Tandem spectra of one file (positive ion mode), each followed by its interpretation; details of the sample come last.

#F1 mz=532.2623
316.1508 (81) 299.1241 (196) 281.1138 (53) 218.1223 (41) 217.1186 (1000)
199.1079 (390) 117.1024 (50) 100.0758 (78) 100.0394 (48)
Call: Ion C22H38N5O10+, likely [M+H]+ of C22H37N5O10; structure open. This scan alone may not settle the call. tR 1.7 min.
Fragment ions: 100.0394 = C4H6NO2+; 100.0758 = C5H10NO+; 117.1024 = C5H13N2O+; 199.1079 = C9H15N2O3+; 217.1186 = C9H17N2O4+; 281.1138 = C13H17N2O5+; 299.1241 = C13H19N2O6+; 316.1508 = C13H22N3O6+

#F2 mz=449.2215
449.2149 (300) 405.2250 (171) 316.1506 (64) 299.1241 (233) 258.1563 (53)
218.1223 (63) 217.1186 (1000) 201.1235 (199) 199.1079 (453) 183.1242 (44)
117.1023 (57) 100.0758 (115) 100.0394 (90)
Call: Fragments with one fitting formula: 117.1023 C5H13N2O+, 100.0758 C5H10NO+, 100.0394 C4H6NO2+. tR 1.8 min.

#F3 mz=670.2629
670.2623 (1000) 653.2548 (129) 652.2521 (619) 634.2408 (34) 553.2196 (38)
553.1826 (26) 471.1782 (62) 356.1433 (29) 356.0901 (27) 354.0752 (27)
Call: Neutral losses: H2O to 652.2521. Ranked ion formulas (unconfirmed): C36H41NNaO10+ (score 0.76, explains 88%). If right, neutral C36H41NO10, [M+Na]+. Assuming C36H41NNaO10+: assigned ions: 652.2521 C36H39NNaO9+, 553.2196 C32H34NaO7+, 553.1826 C31H30NaO8+, 471.1782 C27H28NaO6+, 356.1433 C27H18N+, 356.0901 C20H15NNaO4+. tR 1.7 min.

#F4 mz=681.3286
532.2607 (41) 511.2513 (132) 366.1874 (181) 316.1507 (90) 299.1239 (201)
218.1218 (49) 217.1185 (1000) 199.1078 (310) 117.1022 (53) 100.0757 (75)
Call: Fragments with one fitting formula: 117.1022 C5H13N2O+, 100.0757 C5H10NO+. tR 1.8 min.

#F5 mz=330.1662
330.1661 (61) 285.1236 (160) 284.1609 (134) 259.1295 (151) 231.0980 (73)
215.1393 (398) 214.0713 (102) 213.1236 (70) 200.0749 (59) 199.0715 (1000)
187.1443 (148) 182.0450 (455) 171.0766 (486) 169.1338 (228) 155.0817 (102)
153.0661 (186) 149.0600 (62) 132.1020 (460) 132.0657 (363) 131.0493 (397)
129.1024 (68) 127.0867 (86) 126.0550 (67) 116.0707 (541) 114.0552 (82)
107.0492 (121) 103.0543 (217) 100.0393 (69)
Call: Ion C14H24N3O6+, likely [M+H]+ of C14H23N3O6; structure open. tR 1.6 min.
Fragment ions: 100.0393 = C4H6NO2+; 103.0543 = C8H7+; 107.0492 = C7H7O+; 114.0552 = C5H8NO2+; 116.0707 = C5H10NO2+; 126.0550 = C6H8NO2+; 127.0867 = C6H11N2O+; 129.1024 = C6H13N2O+; 131.0493 = C9H7O+ (C5H17N3O5 lost); 132.0657 = C5H10NO3+ (C9H14N2O3 lost); 132.1020 = C6H14NO2+ (C8H10N2O4 lost); 149.0600 = C9H9O2+ (C5H15N3O4 lost); 153.0661 = C7H9N2O2+ (C7H15NO4 lost); 155.0817 = C7H11N2O2+ (C7H13NO4 lost); 169.1338 = C9H17N2O+ (C5H7NO5 lost); 171.0766 = C7H11N2O3+ (C7H13NO3 lost); 182.0450 = C8H8NO4+ (C6H16N2O2 lost); 187.1443 = C9H19N2O2+ (C5H5NO4 lost); 199.0715 = C8H11N2O4+ (C6H13NO2 lost); 213.1236 = C10H17N2O3+ (C4H7NO3 lost); 214.0713 = C9H12NO5+ (C5H12N2O lost); 215.1393 = C10H19N2O3+ (C4H5NO3 lost); 231.0980 = C9H15N2O5+ (C5H9NO lost); 259.1295 = C11H19N2O5+ (C3H5NO lost); 284.1609 = C13H22N3O4+ (CH2O2 lost); 330.1661 = precursor

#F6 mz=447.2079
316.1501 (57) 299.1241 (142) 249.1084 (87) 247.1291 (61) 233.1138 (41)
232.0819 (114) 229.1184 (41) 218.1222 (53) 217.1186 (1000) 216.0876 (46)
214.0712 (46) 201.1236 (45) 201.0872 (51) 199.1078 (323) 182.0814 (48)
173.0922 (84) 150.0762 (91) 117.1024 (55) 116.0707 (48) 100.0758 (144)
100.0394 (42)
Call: Best ion formula, uncertain: C18H31N4O9+. tR 1.3 min.
Fragment ions: 100.0394 = C4H6NO2+; 100.0758 = C5H10NO+; 116.0707 = C5H10NO2+; 117.1024 = C5H13N2O+; 150.0762 = C5H12NO4+; 173.0922 = C7H13N2O3+; 182.0814 = C9H12NO3+; 199.1078 = C9H15N2O3+; 201.0872 = C8H13N2O4+; 201.1236 = C9H17N2O3+; 214.0712 = C9H12NO5+; 216.0876 = C9H14NO5+; 217.1186 = C9H17N2O4+; 229.1184 = C10H17N2O4+; 232.0819 = C9H14NO6+; 233.1138 = C9H17N2O5+; 247.1291 = C10H19N2O5+; 249.1084 = C9H17N2O6+ (C9H14N2O3 lost); 299.1241 = C13H19N2O6+ (C5H12N2O3 lost); 316.1501 = C13H22N3O6+ (C5H9NO3 lost)

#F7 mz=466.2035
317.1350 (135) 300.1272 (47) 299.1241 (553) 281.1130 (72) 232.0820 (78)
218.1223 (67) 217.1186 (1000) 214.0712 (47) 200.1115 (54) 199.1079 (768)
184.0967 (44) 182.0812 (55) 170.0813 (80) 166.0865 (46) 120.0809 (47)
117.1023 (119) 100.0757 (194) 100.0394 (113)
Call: Fragments with one fitting formula: 170.0813 C8H12NO3+, 117.1023 C5H13N2O+, 100.0757 C5H10NO+, 100.0394 C4H6NO2+. tR 1.6 min.

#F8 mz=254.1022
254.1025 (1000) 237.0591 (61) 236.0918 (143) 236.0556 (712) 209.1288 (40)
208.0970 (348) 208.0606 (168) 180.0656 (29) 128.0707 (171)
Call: Ion C12H16NO5+, likely [M+H]+ of C12H15NO5; structure open. tR 1.0 min.
Fragment ions: 128.0707 = C6H10NO2+ (C6H6O3 lost); 180.0656 = C9H10NO3+ (C3H6O2 lost); 208.0606 = C10H10NO4+ (C2H6O lost); 208.0970 = C11H14NO3+ (CH2O2 lost); 236.0918 = C12H14NO4+ (H2O lost); 254.1025 = precursor

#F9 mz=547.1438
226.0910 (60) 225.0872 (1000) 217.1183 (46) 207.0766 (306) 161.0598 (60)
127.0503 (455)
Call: [M+H]+ of C20H27N4O12P; a weak lead is Cc1cn(C2CC(O)C(COP(=O)(O)OC3CC(n4cc(C)c(=O)[nH]c4=O)OC3CO)O2)c(=O)[nH]c1=O or something close to it. tR 1.5 min.
Fragment ions: 127.0503 = C5H7N2O2+; 207.0766 = C10H11N2O3+; 217.1183 = C9H17N2O4+; 225.0872 = C10H13N2O4+
Candidates for C20H27N4O12P [M+H]+, with the chance of each: Cc1cn(C2CC(O)C(COP(=O)(O)OC3CC(n4cc(C)c(=O)[nH]c4=O)OC3CO)O2)c(=O)[nH]c1=O 0.40; Cc1cn(C2CC(OP(=O)(O)OC3CC(n4cc(C)c(=O)[nH]c4=O)OC3CO)C(CO)O2)c(=O)[nH]c1=O 0.27; Cc1cn(C2CC(OP(=O)(O)OCC3(CO)Cc4c(C)c(=O)[nH]c(=O)n4CO3)C(CO)O2)c(=O)[nH]c1=O 0.04; something else 0.29

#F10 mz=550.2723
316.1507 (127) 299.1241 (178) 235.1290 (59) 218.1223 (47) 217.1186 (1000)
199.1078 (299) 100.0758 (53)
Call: Fragments with one fitting formula: 100.0758 C5H10NO+. tR 1.5 min.

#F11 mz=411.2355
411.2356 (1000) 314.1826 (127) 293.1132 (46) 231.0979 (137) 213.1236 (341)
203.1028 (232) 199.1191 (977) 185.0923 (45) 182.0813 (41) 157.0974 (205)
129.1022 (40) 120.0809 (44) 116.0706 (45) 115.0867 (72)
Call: Fragments with one fitting formula: 157.0974 C7H13N2O2+, 115.0867 C5H11N2O+. Ranked ion formulas (unconfirmed): C18H31N6O5+ (score 0.41, explains 97%). tR 0.8 min.

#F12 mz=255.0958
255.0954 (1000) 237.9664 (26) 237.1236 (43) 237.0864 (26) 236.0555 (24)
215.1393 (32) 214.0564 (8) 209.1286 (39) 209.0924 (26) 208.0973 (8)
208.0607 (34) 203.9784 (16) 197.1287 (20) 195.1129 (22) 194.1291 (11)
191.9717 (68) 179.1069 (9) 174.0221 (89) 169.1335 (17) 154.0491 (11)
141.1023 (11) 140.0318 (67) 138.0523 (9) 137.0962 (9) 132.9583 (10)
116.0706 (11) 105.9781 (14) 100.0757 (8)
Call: Neutral losses: H2O to 237.0864. Fragments with one fitting formula: 141.1023 C7H13N2O+, 116.0706 C5H10NO2+, 100.0757 C5H10NO+. tR 0.7 min.

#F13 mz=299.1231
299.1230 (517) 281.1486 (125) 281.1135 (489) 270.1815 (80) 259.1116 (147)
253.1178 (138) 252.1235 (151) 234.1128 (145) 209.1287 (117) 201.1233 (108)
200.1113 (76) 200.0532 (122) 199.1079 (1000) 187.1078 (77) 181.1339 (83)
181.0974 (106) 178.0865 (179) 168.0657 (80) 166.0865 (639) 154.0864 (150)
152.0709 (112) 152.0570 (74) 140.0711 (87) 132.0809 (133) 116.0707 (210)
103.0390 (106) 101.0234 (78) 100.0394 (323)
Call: Best ion formula, uncertain: C13H19N2O6+. tR 0.7 min.
Fragment ions: 100.0394 = C4H6NO2+ (C9H13NO4 lost); 101.0234 = C4H5O3+ (C9H14N2O3 lost); 103.0390 = C4H7O3+ (C9H12N2O3 lost); 116.0707 = C5H10NO2+ (C8H9NO4 lost); 132.0809 = C9H10N+ (C4H9NO6 lost); 140.0711 = C7H10NO2+ (C6H9NO4 lost); 152.0709 = C8H10NO2+ (C5H9NO4 lost); 154.0864 = C8H12NO2+ (C5H7NO4 lost); 166.0865 = C9H12NO2+ (C4H7NO4 lost); 168.0657 = C8H10NO3+ (C5H9NO3 lost); 178.0865 = C10H12NO2+ (C3H7NO4 lost); 181.0974 = C9H13N2O2+ (C4H6O4 lost); 181.1339 = C10H17N2O+ (C3H2O5 lost); 187.1078 = C8H15N2O3+ (C5H4O3 lost); 199.1079 = C9H15N2O3+ (C4H4O3 lost); 201.1233 = C9H17N2O3+ (C4H2O3 lost); 209.1287 = C11H17N2O2+ (C2H2O4 lost); 253.1178 = C12H17N2O4+ (CH2O2 lost); 281.1135 = C13H17N2O5+ (H2O lost); 299.1230 = precursor

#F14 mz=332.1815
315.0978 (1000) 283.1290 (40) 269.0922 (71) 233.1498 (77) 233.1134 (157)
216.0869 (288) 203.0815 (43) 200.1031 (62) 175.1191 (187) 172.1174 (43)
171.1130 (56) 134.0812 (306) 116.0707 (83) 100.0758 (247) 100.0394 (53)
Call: Best ion formula, uncertain: C14H26N3O6+. tR 1.9 min.

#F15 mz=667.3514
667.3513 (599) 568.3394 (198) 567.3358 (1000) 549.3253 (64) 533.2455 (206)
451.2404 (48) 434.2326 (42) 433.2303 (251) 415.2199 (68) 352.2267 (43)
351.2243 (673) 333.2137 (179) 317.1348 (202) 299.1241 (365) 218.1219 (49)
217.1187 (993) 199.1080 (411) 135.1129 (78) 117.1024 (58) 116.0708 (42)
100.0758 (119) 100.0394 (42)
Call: Fragments with one fitting formula: 135.1129 C5H15N2O2+, 117.1024 C5H13N2O+, 100.0758 C5H10NO+. tR 1.5 min.

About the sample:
Species: Chitinophaga sp. YR573
Acquired on: Q Exactive
Preparation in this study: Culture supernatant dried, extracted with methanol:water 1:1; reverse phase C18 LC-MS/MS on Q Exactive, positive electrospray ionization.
Extract: methanol-water (1:1)
Method: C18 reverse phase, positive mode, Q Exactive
Strain: Chitinophaga sp. YR573
Medium: R2A
Material: culture supernatant
Title: Populus trees 153 microbial isolates
